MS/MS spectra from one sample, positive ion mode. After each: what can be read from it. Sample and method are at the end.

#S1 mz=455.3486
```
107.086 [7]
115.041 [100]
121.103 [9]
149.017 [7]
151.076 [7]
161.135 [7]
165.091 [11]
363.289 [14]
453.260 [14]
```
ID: No confident match or formula. tR 7.3 min.

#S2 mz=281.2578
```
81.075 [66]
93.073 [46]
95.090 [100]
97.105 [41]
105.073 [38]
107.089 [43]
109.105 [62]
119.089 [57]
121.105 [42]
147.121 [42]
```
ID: No annotation. tR 6.8 min.

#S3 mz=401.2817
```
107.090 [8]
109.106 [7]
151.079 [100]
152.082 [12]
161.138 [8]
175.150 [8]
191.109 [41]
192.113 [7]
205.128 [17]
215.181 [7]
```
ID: Unassigned. tR 7.2 min.

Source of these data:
Sample origin: Mus musculus
Instrument: impact
Study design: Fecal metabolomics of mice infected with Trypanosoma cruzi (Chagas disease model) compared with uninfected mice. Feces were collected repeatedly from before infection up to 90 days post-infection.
Infection phase: post
Extract: 50% methanol
Latitude and longitude as deposited: 32.84 N, 117.26 W
Treatment: Trypanosoma cruzi infection (CL+Luc)
Material: feces
Time: day 64 post-infection
Method: LC-MS C18 positive ESI, maXis Impact
Health: Chagas disease (infected)
Repository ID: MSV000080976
